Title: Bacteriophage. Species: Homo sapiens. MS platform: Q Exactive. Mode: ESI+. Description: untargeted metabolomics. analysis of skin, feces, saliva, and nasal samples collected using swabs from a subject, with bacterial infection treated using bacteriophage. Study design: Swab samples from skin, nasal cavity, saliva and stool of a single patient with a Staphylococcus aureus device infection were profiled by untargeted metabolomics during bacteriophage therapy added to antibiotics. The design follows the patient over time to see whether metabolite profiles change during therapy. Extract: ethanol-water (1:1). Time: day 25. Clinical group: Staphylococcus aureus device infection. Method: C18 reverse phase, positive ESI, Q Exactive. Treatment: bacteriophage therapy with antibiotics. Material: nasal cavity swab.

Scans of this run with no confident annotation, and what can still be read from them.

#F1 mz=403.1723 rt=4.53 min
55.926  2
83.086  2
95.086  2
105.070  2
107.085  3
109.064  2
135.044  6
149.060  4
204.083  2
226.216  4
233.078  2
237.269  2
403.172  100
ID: Ion formula probably C20H28NaO7+. (p = 0.79).
Structure candidates for C20H28O7 [M+Na]+, most likely first: CC(=O)OCC12CCC(C)=CC1OC1C(O)CC(OC(C)=O)C2(C)C12CO2 (26%); not listed (74%)
Assigned peaks: 83.086 C6H11+; 95.086 C7H11+; 105.070 C8H9+; 107.085 C8H11+; 109.064 C7H9O+; 135.044 C8H7O2+; 149.060 C9H9O2+; 233.078 C11H14NaO4+ (C9H14O3 lost); 403.172 precursor

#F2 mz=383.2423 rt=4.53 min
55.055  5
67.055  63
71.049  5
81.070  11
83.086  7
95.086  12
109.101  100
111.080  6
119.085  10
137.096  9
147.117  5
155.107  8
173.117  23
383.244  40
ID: Ion formula probably C21H35O6+. The call may need more than this one scan. (p = 0.72).
Assigned peaks: 55.055 C4H7+; 67.055 C5H7+; 71.049 C4H7O+; 81.070 C6H9+; 83.086 C6H11+; 95.086 C7H11+; 109.101 C8H13+; 111.080 C7H11O+; 119.085 C9H11+; 137.096 C9H13O+; 147.117 C11H15+; 155.107 C9H15O2+; 173.117 C9H17O3+; 383.244 precursor

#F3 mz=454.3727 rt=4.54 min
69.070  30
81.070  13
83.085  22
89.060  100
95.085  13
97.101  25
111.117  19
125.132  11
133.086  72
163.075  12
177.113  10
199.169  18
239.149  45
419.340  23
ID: Ion C23H52NO7+, likely [M+NH4]+ of C23H48O7; structure open. (p = 0.82).
Assigned peaks: 69.070 C5H9+; 81.070 C6H9+; 83.085 C6H11+; 89.060 C4H9O2+; 95.085 C7H11+; 97.101 C7H13+; 111.117 C8H15+; 125.132 C9H17+; 133.086 C6H13O3+; 163.075 C10H11O2+; 177.113 C8H17O4+; 199.169 C12H23O2+; 239.149 C10H23O6+
